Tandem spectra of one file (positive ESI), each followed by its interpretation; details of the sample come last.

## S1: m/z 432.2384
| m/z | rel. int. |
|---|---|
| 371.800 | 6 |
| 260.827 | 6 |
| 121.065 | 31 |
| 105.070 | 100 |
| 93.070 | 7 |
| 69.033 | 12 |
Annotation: Best ion formula, uncertain: C24H34NO6+. Observed at 9.3 min.
Annotated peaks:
  69.033 C4H5O+
  93.070 C7H9+
  105.070 C8H9+
  121.065 C8H9O+

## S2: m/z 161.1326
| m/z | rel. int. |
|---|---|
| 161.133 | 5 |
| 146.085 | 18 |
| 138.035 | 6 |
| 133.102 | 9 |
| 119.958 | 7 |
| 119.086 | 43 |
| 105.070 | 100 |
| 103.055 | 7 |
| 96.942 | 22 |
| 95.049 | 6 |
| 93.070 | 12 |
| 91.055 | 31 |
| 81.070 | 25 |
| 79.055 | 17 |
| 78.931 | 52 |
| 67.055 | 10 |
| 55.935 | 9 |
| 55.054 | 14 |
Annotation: Best ion formula, uncertain: C12H17+. Observed at 9.3 min.
Chance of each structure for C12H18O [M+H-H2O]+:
  1-ethenyl-2-methyl-5-prop-1-en-2-ylcyclohex-2-en-1-ol, C=CC1(O)CC(C(=C)C)CC=C1C, p=0.09
  CC1(C)C2CC=C(C3(O)CC3)C1C2, p=0.09
  3-(6,6-dimethyl-2-bicyclo[3.1.1]hept-2-enyl)prop-2-en-1-ol, CC1(C)C2CC=C(C=CCO)C1C2, p=0.03
  not listed, p=0.79
Annotated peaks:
  55.054 C4H7+
  67.055 C5H7+ (loss of C7H10)
  79.055 C6H7+ (loss of C6H10)
  81.070 C6H9+ (loss of C6H8)
  91.055 C7H7+ (loss of C5H10)
  93.070 C7H9+ (loss of C5H8)
  103.055 C8H7+ (loss of C4H10)
  105.070 C8H9+ (loss of C4H8)
  119.086 C9H11+ (loss of C3H6)
  133.102 C10H13+ (loss of C2H4)
  161.133 C12H17+ precursor

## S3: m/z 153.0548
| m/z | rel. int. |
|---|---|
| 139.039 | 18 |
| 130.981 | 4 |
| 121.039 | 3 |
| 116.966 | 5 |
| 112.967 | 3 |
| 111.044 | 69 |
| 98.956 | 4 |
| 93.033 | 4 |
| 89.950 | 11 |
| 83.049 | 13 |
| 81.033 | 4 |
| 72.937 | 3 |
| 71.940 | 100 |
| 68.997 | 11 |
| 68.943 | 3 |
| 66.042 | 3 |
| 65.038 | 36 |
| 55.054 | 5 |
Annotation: Ion formula C8H9O3+; adduct and structure open. Observed at 9.3 min.
Annotated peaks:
  55.054 C4H7+ (loss of C4H2O3)
  65.038 C5H5+ (loss of C3H4O3)
  68.997 C3HO2+ (loss of C5H8O)
  81.033 C5H5O+ (loss of C3H4O2)
  83.049 C5H7O+ (loss of C3H2O2)
  93.033 C6H5O+ (loss of C2H4O2)
  111.044 C6H7O2+ (loss of C2H2O)
  139.039 C7H7O3+ (loss of CH2)

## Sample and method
Sample origin: Piper
Mass spectrometer: Orbitrap ID-X
Preparation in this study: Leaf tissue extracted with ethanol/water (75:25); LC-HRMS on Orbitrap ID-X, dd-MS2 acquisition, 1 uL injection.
Material: leaf
Extract: ethanol/water 75:25
Method: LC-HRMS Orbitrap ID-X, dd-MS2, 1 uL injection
Title: Piper Plants LC-HRMS Screening
Keywords: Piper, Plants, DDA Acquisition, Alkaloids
